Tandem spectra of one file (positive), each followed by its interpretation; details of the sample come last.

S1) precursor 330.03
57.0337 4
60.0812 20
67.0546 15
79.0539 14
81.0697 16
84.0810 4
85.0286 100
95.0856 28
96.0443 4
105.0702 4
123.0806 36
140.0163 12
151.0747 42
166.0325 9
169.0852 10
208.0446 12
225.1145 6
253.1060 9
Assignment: Low-mass fragments fit 123.0806 C8H11O+, 95.0856 C7H11+, 85.0286 C4H5O2+, 81.0697 C6H9+, 79.0539 C6H7+, 67.0546 C5H7+, 60.0812 C3H10N+. Formula: undetermined. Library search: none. RT = 5.7 min

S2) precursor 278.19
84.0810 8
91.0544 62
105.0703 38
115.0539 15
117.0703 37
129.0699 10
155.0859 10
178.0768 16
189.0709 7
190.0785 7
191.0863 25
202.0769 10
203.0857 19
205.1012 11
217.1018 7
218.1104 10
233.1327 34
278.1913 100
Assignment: Low-mass fragments fit 155.0859 C12H11+, 129.0699 C10H9+, 117.0703 C9H9+, 115.0539 C9H7+, 105.0703 C8H9+, 91.0544 C7H7+, 84.0810 C5H10N+. Formula: undetermined. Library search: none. RT = 5.8 min

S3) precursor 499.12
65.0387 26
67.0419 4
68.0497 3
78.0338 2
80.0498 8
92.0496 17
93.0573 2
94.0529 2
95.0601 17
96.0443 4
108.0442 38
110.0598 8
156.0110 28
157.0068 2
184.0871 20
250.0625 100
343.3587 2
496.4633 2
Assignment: The ion at 250.0625 would be the monomer if this is a proton-bound dimer. Low-mass fragments fit 110.0598 C6H8NO+, 108.0442 C6H6NO+, 95.0601 C5H7N2+, 92.0496 C6H6N+, 80.0498 C5H6N+, 65.0387 C5H5+. Formula: undetermined. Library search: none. RT = 5.4 min

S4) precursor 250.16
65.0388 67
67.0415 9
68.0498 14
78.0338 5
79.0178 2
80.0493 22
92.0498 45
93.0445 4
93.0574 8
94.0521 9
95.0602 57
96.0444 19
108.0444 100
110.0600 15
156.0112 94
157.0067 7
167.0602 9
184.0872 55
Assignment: Low-mass fragments fit 92.0498 C6H6N+, 80.0493 C5H6N+, 68.0498 C4H6N+, 65.0388 C5H5+. Formula: undetermined. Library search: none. RT = 5.3 min

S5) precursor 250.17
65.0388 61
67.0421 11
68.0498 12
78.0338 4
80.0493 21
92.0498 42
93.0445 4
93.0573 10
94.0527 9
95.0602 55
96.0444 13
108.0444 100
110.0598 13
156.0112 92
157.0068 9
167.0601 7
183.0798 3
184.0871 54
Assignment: Formula: undetermined. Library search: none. RT = 5.5 min

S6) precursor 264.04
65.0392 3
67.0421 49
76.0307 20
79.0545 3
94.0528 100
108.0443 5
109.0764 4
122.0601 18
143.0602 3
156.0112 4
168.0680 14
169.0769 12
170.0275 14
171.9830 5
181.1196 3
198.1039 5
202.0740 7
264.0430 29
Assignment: Low-mass fragments fit 108.0443 C6H6NO+. Formula: undetermined. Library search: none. RT = 5.7 min

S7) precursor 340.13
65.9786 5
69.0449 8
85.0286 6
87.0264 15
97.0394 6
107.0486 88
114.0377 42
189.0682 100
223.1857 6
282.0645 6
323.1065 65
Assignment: Low-mass fragments fit 97.0394 C4H5N2O+, 85.0286 C4H5O2+, 69.0449 C3H5N2+. Formula: undetermined. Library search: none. RT = 6.0 min

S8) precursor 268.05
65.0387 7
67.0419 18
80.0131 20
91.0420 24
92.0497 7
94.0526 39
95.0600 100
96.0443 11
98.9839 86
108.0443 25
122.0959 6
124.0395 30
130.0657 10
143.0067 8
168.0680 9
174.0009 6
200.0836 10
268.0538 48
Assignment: Low-mass fragments fit 124.0395 C6H6NO2+, 108.0443 C6H6NO+, 96.0443 C5H6NO+, 95.0600 C5H7N2+, 92.0497 C6H6N+, 80.0131 C4H2NO+, 65.0387 C5H5+. Formula: undetermined. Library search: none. RT = 5.9 min

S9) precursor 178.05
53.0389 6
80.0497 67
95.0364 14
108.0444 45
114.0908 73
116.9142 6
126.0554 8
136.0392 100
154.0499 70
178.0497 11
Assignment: Low-mass fragments fit 108.0444 C6H6NO+, 80.0497 C5H6N+, 53.0389 C4H5+. Formula: undetermined. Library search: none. RT = 5.7 min

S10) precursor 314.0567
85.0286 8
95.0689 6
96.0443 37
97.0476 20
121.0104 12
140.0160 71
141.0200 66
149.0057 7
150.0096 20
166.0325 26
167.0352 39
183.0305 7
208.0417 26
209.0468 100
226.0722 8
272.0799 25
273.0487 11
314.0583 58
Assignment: Low-mass fragments fit 96.0443 C5H6NO+, 85.0286 C4H5O2+. Formula: undetermined. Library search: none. RT = 5.3 min

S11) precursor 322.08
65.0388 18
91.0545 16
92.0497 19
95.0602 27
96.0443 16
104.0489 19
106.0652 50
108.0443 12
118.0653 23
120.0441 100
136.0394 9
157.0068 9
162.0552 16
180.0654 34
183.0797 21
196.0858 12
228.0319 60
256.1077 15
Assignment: Low-mass fragments fit 120.0441 C7H6NO+, 118.0653 C8H8N+, 108.0443 C6H6NO+, 106.0652 C7H8N+, 96.0443 C5H6NO+, 95.0602 C5H7N2+, 92.0497 C6H6N+, 91.0545 C7H7+, 65.0388 C5H5+. Formula: undetermined. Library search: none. RT = 5.4 min

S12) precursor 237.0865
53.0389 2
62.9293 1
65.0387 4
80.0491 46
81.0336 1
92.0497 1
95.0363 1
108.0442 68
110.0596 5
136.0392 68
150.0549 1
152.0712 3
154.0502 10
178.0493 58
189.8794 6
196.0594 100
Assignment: Low-mass fragments fit 154.0502 C7H8NO3+, 110.0596 C6H8NO+, 108.0442 C6H6NO+, 80.0491 C5H6N+. Formula: undetermined. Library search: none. RT = 5.9 min

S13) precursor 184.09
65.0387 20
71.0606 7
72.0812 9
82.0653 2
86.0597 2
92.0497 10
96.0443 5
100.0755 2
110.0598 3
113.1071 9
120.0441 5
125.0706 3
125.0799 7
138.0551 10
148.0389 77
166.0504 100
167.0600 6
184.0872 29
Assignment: Low-mass fragments fit 92.0497 C6H6N+, 72.0812 C4H10N+, 71.0606 C3H7N2+, 65.0387 C5H5+. Formula: undetermined. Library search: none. RT = 5.5 min

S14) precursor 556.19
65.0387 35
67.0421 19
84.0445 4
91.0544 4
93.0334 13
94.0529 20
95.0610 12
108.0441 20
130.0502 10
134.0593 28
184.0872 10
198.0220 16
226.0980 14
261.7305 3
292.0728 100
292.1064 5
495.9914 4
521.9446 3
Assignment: Low-mass fragments fit 130.0502 C5H8NO3+, 108.0441 C6H6NO+, 93.0334 C6H5O+, 65.0387 C5H5+. Formula: undetermined. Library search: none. RT = 5.8 min

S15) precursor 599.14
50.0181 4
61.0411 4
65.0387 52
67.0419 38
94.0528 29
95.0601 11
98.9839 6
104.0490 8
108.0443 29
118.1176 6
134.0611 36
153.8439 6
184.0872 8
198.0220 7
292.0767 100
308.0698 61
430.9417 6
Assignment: Low-mass fragments fit 108.0443 C6H6NO+, 104.0490 C7H6N+, 95.0601 C5H7N2+, 65.0387 C5H5+. Formula: undetermined. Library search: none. RT = 5.6 min

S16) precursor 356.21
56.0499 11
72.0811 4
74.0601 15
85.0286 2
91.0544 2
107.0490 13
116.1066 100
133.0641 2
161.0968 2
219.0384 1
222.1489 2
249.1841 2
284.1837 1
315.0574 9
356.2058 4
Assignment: Low-mass fragments fit 116.1066 C6H14NO+, 107.0490 C7H7O+, 74.0601 C3H8NO+, 56.0499 C3H6N+. Formula: undetermined. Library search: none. RT = 5.1 min

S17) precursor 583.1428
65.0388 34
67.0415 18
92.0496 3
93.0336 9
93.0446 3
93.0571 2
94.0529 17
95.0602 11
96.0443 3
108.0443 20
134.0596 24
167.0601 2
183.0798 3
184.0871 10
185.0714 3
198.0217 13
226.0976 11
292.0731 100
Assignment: The ion at 292.0731 would be the monomer if this is a proton-bound dimer. Low-mass fragments fit 134.0596 C8H8NO+, 108.0443 C6H6NO+, 95.0602 C5H7N2+, 93.0336 C6H5O+, 65.0388 C5H5+. Formula: undetermined. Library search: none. RT = 5.4 min

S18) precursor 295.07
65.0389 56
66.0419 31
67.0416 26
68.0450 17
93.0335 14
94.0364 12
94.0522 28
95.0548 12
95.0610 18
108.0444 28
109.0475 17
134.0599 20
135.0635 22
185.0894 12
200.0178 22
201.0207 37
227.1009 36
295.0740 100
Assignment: Low-mass fragments fit 108.0444 C6H6NO+, 93.0335 C6H5O+, 65.0389 C5H5+. Formula: undetermined. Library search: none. RT = 5.7 min

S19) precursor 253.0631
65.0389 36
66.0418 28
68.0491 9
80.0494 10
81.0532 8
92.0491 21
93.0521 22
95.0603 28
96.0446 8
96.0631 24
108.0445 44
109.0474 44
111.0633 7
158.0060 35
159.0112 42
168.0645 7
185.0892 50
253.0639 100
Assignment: Low-mass fragments fit 108.0445 C6H6NO+, 96.0446 C5H6NO+, 95.0603 C5H7N2+, 92.0491 C6H6N+, 80.0494 C5H6N+, 68.0491 C4H6N+, 65.0389 C5H5+. Formula: undetermined. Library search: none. RT = 5.5 min

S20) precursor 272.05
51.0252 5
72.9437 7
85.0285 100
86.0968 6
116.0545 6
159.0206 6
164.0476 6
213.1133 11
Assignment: Low-mass fragments fit 85.0285 C4H5O2+. Formula: undetermined. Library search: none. RT = 5.5 min

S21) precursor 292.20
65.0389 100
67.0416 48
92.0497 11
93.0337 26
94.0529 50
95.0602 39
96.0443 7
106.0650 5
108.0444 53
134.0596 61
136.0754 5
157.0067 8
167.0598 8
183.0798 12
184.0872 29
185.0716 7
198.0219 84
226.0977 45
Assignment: Low-mass fragments fit 136.0754 C8H10NO+, 134.0596 C8H8NO+, 108.0444 C6H6NO+, 96.0443 C5H6NO+, 95.0602 C5H7N2+, 92.0497 C6H6N+, 65.0389 C5H5+. Formula: undetermined. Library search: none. RT = 5.8 min

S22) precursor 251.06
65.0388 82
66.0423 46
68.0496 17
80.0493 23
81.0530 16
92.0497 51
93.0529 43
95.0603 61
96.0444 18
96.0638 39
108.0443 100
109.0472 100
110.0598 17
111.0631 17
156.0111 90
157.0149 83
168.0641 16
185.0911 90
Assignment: Low-mass fragments fit 110.0598 C6H8NO+, 108.0443 C6H6NO+, 96.0444 C5H6NO+, 95.0603 C5H7N2+, 92.0497 C6H6N+, 80.0493 C5H6N+, 68.0496 C4H6N+, 65.0388 C5H5+. Formula: undetermined. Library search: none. RT = 5.4 min

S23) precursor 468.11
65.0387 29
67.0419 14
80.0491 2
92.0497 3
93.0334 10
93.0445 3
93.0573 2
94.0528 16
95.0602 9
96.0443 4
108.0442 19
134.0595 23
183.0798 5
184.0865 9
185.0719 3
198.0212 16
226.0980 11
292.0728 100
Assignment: Low-mass fragments fit 108.0442 C6H6NO+, 95.0602 C5H7N2+, 93.0334 C6H5O+, 65.0387 C5H5+. Formula: undetermined. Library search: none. RT = 5.8 min

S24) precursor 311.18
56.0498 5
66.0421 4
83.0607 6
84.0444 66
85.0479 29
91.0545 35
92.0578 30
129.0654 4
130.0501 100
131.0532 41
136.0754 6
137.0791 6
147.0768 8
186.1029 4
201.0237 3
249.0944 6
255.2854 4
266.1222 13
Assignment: Low-mass fragments fit 147.0768 C5H11N2O3+, 136.0754 C8H10NO+, 91.0545 C7H7+, 84.0444 C4H6NO+, 83.0607 C4H7N2+. Formula: undetermined. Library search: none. RT = 5.7 min

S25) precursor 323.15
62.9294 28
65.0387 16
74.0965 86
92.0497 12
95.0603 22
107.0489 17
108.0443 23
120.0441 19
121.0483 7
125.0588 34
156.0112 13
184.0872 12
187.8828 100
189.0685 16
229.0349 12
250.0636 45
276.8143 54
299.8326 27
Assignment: Low-mass fragments fit 120.0441 C7H6NO+, 108.0443 C6H6NO+, 107.0489 C7H7O+, 95.0603 C5H7N2+, 92.0497 C6H6N+, 74.0965 C4H12N+, 65.0387 C5H5+. Formula: undetermined. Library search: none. RT = 5.2 min

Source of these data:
Organism or sample type: Homo sapiens
Acquired on: Q Exactive
Study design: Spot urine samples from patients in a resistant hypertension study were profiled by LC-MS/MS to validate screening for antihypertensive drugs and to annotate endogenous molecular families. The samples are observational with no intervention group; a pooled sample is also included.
This injection: smoking: NonSmoker; clinical group: resistant hypertension patients; method: pHILIC, Q Exactive, positive mode MS/MS; material: urine; extract: chloroform/methanol/water (1:3:1)
Title: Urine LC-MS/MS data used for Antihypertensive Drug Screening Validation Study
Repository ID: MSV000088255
